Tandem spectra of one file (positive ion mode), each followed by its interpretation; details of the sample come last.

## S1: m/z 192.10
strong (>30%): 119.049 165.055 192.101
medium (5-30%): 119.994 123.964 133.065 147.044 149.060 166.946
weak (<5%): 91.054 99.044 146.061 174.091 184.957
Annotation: Low-mass fragments fit 99.044 C5H7O2+, 91.054 C7H7+. Retention 1.0 min.

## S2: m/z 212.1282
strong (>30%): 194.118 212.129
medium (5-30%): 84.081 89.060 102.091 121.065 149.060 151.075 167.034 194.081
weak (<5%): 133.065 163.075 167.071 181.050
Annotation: Low-mass fragments fit 121.065 C8H9O+, 102.091 C5H12NO+, 84.081 C5H10N+. Often a marker: 84.081 (lysine or pipecolate immonium); isomers are possible. Retention 1.0 min.

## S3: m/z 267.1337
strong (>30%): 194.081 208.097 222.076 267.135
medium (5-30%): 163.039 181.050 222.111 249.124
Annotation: Reads as calcium adduct ion (CaC7H23N4O4+). Retention 1.0 min.

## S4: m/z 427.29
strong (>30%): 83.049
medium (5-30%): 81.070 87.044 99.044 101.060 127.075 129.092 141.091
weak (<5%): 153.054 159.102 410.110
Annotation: Low-mass fragments fit 141.091 C8H13O2+, 127.075 C7H11O2+, 83.049 C5H7O+. Retention 1.0 min.

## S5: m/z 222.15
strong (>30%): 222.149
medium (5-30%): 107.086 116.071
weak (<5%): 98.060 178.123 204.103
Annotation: Low-mass fragments fit 116.071 C5H10NO2+, 107.086 C8H11+, 98.060 C5H8NO+. Retention 1.0 min.

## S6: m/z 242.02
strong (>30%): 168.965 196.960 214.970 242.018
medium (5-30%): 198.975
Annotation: Likely inorganic or metal-containing ion. Retention 1.1 min.

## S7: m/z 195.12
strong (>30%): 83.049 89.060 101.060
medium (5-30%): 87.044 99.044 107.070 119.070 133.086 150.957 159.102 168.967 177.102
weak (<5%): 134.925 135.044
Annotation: Low-mass fragments fit 119.070 C5H11O3+. Retention 1.1 min.

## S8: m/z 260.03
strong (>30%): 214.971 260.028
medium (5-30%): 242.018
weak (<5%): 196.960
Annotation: Likely inorganic or metal-containing ion. Retention 1.1 min.

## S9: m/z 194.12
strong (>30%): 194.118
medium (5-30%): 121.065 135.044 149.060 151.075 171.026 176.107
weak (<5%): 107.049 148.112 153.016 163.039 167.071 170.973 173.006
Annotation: Not annotated. Retention 1.1 min.

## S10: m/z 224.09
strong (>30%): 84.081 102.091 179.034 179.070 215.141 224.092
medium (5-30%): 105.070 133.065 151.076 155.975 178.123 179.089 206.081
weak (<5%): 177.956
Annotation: Low-mass fragments fit 105.070 C8H9+, 102.091 C5H12NO+, 84.081 C5H10N+. Often a marker: 84.081 (lysine or pipecolate immonium); isomers are possible. Retention 1.1 min.

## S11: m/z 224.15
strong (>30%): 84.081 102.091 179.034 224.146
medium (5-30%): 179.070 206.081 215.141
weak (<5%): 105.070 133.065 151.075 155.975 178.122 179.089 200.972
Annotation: Low-mass fragments fit 102.091 C5H12NO+. Retention 1.1 min.

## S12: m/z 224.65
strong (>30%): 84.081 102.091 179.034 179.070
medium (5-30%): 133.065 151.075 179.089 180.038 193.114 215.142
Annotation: No annotation. Retention 1.1 min.

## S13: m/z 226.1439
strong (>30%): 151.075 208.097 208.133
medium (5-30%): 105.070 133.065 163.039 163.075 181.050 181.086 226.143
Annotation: Low-mass fragments fit 105.070 C8H9+. Retention 1.1 min.

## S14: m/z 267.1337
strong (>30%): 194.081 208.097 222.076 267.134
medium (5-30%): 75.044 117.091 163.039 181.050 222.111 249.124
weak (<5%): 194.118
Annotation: Reads as calcium adduct ion (CaC7H23N4O4+). Retention 1.1 min.

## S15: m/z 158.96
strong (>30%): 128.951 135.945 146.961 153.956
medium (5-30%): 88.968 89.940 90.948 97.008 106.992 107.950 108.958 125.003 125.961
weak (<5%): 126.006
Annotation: Likely inorganic or metal-containing ion. Retention 1.1 min.

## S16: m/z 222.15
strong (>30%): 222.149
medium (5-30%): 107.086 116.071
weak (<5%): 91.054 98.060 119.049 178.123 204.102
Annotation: Low-mass fragments fit 116.071 C5H10NO2+, 107.086 C8H11+, 98.060 C5H8NO+. Retention 1.2 min.

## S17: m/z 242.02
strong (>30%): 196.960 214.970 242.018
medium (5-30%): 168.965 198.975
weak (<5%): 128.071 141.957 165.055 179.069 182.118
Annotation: Likely inorganic or metal-containing ion. Retention 1.2 min.

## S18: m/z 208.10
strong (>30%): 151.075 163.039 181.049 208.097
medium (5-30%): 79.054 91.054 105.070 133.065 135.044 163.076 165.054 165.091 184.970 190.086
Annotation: Unassigned. Retention 1.2 min.

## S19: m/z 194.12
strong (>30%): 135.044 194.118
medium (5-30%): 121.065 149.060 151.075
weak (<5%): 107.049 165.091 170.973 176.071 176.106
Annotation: No annotation. Retention 1.2 min.

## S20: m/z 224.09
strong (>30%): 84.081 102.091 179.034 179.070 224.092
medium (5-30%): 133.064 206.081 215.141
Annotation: Low-mass fragments fit 102.091 C5H12NO+, 84.081 C5H10N+. Often a marker: 84.081 (lysine or pipecolate immonium); isomers are possible. Retention 1.2 min.

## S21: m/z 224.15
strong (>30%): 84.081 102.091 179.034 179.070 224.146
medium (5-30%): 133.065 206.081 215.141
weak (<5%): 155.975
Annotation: Low-mass fragments fit 102.091 C5H12NO+. Retention 1.2 min.

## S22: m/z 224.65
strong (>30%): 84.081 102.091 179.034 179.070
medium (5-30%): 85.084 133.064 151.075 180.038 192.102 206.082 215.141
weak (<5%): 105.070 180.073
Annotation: Unassigned. Retention 1.2 min.

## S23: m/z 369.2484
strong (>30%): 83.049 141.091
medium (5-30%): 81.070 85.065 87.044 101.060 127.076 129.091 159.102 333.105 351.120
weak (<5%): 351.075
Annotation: Low-mass fragments fit 141.091 C8H13O2+, 127.076 C7H11O2+, 83.049 C5H7O+. Retention 1.2 min.

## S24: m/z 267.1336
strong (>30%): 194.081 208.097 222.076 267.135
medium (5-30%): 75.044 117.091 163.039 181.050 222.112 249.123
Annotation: Reads as calcium adduct ion (CaC7H23N4O4+). Retention 1.2 min.

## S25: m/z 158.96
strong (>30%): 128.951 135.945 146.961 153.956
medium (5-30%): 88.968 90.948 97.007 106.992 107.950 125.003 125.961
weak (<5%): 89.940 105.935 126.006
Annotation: Likely inorganic or metal-containing ion. Retention 1.2 min.

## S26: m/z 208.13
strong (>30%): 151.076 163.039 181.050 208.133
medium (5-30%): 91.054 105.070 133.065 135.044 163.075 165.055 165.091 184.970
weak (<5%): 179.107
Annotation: Unassigned. Retention 1.2 min.

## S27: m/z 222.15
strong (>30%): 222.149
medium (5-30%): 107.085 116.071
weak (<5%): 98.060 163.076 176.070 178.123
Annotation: Low-mass fragments fit 116.071 C5H10NO2+, 107.085 C8H11+, 98.060 C5H8NO+. Retention 1.3 min.

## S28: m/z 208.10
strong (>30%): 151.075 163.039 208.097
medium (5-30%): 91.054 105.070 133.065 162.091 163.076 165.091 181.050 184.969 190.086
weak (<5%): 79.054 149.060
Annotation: Not annotated. Retention 1.3 min.

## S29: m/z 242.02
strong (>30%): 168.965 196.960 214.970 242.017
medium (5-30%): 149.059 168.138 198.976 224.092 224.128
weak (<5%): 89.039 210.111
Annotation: Likely inorganic or metal-containing ion. Retention 1.3 min.

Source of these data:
Source given for the study: environmental samples
MS platform: Q Exactive
Preparation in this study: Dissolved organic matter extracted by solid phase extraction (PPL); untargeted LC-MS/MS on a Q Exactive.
Sample metadata: material: coral reef dissolved organic matter (PPL extract); extract: solid phase extraction PPL; setting: coral reef incubation experiment
Dataset: Coral reef DOM - REACTOME Hawaii 2017
